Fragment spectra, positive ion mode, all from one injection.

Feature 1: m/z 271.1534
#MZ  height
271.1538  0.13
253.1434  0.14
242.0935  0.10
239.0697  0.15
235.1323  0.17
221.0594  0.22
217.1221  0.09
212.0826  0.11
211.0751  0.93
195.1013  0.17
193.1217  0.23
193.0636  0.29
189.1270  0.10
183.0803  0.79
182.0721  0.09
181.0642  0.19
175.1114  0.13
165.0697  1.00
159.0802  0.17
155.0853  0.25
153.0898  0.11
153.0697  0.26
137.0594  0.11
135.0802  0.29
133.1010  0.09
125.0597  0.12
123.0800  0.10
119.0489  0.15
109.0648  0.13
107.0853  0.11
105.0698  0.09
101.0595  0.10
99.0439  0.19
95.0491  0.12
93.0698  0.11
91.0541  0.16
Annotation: The ion is C14H23O5+. This scan alone may not settle the call. Estimated probability 0.97. It comes off at 2.6 min.
Peak formulas, by exact mass: 91.0541 C7H7+; 93.0698 C7H9+; 95.0491 C6H7O+; 99.0439 C5H7O2+; 101.0595 C5H9O2+; 105.0698 C8H9+; 107.0853 C8H11+; 109.0648 C7H9O+; 119.0489 C8H7O+; 123.0800 C8H11O+; 125.0597 C7H9O2+; 133.1010 C10H13+; 135.0802 C9H11O+; 137.0594 C8H9O2+; 153.0697 C12H9+; 153.0898 C9H13O2+; 155.0853 C12H11+; 159.0802 C11H11O+; 175.1114 C12H15O+; 183.0803 C13H11O+; 189.1270 C13H17O+; 193.1217 C12H17O2+; 195.1013 C11H15O3+; 217.1221 C14H17O2+; 235.1323 C14H19O3+; 253.1434 C14H21O4+; 271.1538 C14H23O5+ (precursor)

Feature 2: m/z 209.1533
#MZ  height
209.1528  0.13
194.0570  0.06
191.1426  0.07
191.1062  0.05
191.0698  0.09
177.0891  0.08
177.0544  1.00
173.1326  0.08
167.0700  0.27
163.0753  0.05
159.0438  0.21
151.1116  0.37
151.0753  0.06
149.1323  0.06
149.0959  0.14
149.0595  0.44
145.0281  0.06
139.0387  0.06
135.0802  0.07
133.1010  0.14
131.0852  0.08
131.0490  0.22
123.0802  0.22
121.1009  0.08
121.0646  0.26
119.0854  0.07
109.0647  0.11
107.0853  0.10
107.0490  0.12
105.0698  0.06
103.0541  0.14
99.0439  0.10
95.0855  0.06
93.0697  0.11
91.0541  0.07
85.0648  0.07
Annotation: The ion is C13H21O2+. It comes off at 2.4 min.

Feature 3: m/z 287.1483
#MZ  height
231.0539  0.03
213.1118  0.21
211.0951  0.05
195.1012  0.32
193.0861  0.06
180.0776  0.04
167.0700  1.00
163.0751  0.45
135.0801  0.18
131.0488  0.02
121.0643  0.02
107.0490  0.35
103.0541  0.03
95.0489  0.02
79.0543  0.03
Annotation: [M+H]+ of C14H22O6; best candidate, uncertain: COc1cc(CCCO)cc(OC)c1OC(CO)CO. Likely class: Benzene and substituted derivatives. Estimated probability 0.68. It comes off at 2.6 min.
Peak formulas, by exact mass: 107.0490 C7H7O+; 135.0801 C9H11O+; 167.0700 C9H11O3+; 193.0861 C11H13O3+; 195.1012 C11H15O3+; 213.1118 C11H17O4+
Ranked candidates for C14H22O6 [M+H]+: COc1cc(CCCO)cc(OC)c1OC(CO)CO, p=68%; something else, p=32%

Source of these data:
Source given for the study: Homo sapiens
Acquired on: Q Exactive
Setting: house
Material: surface swab
Extract: ethanol
Project: Homechem LCMS data
Accession: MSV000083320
